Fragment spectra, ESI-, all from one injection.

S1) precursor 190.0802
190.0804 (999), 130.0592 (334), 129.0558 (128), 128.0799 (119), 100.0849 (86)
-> Composition C8H13O5-; not identified further. The selected precursor is its M+1 isotope peak.

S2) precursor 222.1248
222.1248 (999, C11H16N3O2- precursor), 205.0982 (33, C11H13N2O2- (loss of NH3)), 204.1141 (56, C11H14N3O- (loss of H2O)), 202.0788 (49)
-> Ion C11H16N3O2-, likely [M-H]- of C11H17N3O2; structure open. Confidence 0.79.
Chance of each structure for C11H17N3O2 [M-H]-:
3-[6-(2-methylpropyl)-2-oxo-1H-pyrazin-3-yl]propanamide, CC(C)Cc1cnc(CCC(N)=O)c(=O)[nH]1 14%
Aspergillusine A, CC(C)Cc1cc(=O)[nH]c(CCC(N)=O)n1 4%
other 82%

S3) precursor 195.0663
195.0663 (999, C10H11O4- precursor), 179.0350 (97, C9H7O4- (loss of CH4)), 151.0401 (91, C8H7O3- (loss of C2H4O))
-> Ion C10H11O4-, likely [M-H]- of C10H12O4; structure open. Confidence 0.92.

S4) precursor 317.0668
273.0770 (999, C15H13O5- (loss of CO2)), 149.0244 (862, C8H5O3-), 123.0452 (450, C7H7O2-)
-> Ion C16H13O7-, likely [M-H]- of C16H14O7; structure open. Confidence 0.91.
Chance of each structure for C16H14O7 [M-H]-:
Demethylsulochrin, COc1cc(O)cc(C(=O)O)c1C(=O)c1c(O)cc(C)cc1O 30%
Diorcinolic acid, Cc1cc(Oc2cc(O)cc(C)c2C(=O)O)cc(O)c1C(=O)O 12%
other 58%

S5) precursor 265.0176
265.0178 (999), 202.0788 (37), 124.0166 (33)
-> Ion C12H9O5S-, likely [M-H]- of C12H10O5S; structure open.

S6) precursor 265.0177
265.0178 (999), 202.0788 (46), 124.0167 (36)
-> Ion C12H9O5S-, likely [M-H]- of C12H10O5S; structure open.

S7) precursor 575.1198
287.0559 (999, C15H11O6-), 243.0662 (440, C14H11O4-), 202.0788 (771)
-> Composition C30H23O12-; not identified further. Confidence 0.93.

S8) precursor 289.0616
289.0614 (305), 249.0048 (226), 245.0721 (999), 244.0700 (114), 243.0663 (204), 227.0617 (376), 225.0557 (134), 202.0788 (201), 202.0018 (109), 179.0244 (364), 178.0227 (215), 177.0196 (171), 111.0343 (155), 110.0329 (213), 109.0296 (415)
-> Mass differences fit CO2 to 245.0721. Fragments with one fitting formula: 109.0296 C6H5O2-.

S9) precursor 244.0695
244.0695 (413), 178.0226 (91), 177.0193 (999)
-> Ion C14H11O4-, likely [M-H]- of C14H12O4; structure open. The selected precursor is its M+1 isotope peak. Confidence 0.92.

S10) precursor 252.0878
234.0773 (128, C12H12NO4- (loss of H2O)), 208.0615 (185, C10H10NO4- (loss of C2H4O)), 164.0717 (999, C9H10NO2- (loss of C3H4O3)), 80.0506 (912, C5H6N-)
-> Ion C12H14NO5-, likely [M-H]- of C12H15NO5; structure open. Confidence 0.90.

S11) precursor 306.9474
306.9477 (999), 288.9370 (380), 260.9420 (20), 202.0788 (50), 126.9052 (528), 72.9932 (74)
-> Reads as inorganic or metal-containing ion. Confidence 0.80.

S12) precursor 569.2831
569.2830 (999, C26H41N4O10- precursor), 457.2306 (74, C20H33N4O8-), 439.2213 (47), 301.1407 (520, C13H21N2O6-), 285.1457 (232, C13H21N2O5-), 283.1299 (43, C13H19N2O5-), 267.1351 (86, C13H19N2O4-), 225.1246 (52, C11H17N2O3-), 202.0788 (63), 189.0882 (309, C7H13N2O4-), 173.0933 (104, C7H13N2O3-), 171.0776 (463, C7H11N2O3-), 147.0776 (129, C5H11N2O3-), 131.0826 (198, C5H11N2O2-), 129.0670 (851, C5H9N2O2-), 125.0721 (142, C6H9N2O-), 111.0564 (40, C5H7N2O-), 111.0453 (84, C6H7O2-), 110.0612 (48, C6H8NO-), 99.0452 (178, C5H7O2-), 84.0455 (123, C4H6NO-), 74.0248 (56, C2H4NO2-)
-> Tentative composition C26H41N4O10-. Confidence 0.77.

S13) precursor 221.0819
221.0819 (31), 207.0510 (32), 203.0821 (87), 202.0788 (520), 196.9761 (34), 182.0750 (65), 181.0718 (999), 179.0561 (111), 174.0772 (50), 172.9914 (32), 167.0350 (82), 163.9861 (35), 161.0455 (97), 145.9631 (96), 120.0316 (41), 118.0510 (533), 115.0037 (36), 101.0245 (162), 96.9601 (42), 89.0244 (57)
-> Tentative composition C12H13O4-. Much of the strong signal is not assigned to this ion.

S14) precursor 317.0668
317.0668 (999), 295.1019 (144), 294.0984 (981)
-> Composition C16H13O7-; not identified further. A better scan would help confirm this. Much of the strong signal is not assigned to this ion.

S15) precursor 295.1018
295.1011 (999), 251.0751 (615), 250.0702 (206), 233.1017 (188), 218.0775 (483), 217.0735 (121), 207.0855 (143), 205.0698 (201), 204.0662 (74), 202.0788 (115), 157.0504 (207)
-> Composition C14H16NO6-; not identified further. The selected precursor is its M+1 isotope peak.

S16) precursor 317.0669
191.0352 (923, C10H7O4-), 125.0246 (999, C6H5O3-)
-> Composition C16H13O7-; not identified further. Confidence 1.00.

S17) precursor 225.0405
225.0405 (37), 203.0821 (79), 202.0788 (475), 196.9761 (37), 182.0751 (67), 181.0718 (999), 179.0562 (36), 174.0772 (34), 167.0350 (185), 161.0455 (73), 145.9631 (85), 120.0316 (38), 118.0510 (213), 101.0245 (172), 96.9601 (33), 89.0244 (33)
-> Ion C10H9O6-, likely [M-H]- of C10H10O6; structure open. Much of the strong signal is not assigned to this ion.

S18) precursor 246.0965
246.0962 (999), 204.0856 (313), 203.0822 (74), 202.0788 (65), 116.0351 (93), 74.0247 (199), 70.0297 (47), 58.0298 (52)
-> Composition C13H13N2O3-; not identified further. Class: Carboxylic acids and derivatives. The selected precursor is its M+1 isotope peak. Confidence 0.98.

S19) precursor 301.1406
287.0562 (82), 271.0612 (42), 268.0616 (31), 246.0966 (41), 245.0932 (295), 227.0773 (148), 203.0822 (46), 202.0788 (264), 182.0750 (62), 181.0718 (999, C6H13O6-), 179.0562 (45, C6H11O6-), 161.0455 (43, C6H9O5-), 145.9631 (55), 118.0510 (251, C4H8NO3-), 101.0245 (62, C4H5O3-)
-> Ion C13H21N2O6-, likely [M-H]- of C13H22N2O6; structure open. Class: Carboxylic acids and derivatives. A better scan would help confirm this. Confidence 0.92.

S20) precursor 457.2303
457.2308 (817, C20H33N4O8- precursor), 413.2409 (999, C19H33N4O6- (loss of CO2)), 385.2457 (258, C18H33N4O5- (loss of C2O3))
-> Tentative composition C20H33N4O8-. Confidence 0.54.

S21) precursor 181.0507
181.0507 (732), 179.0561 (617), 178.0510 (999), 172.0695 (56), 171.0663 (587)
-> Composition C9H9O4-; not identified further. Much of the strong signal is not assigned to this ion.

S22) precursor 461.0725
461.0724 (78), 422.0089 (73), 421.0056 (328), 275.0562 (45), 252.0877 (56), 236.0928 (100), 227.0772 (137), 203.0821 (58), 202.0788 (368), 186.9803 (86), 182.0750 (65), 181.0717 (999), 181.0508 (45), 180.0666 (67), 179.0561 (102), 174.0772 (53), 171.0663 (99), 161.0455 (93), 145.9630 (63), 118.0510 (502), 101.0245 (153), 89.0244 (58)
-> Fragments with one fitting formula: 174.0772 C7H12NO4-, 171.0663 C8H11O4-, 161.0455 C6H9O5-, 118.0510 C4H8NO3-, 101.0245 C4H5O3-, 89.0244 C3H5O3-.
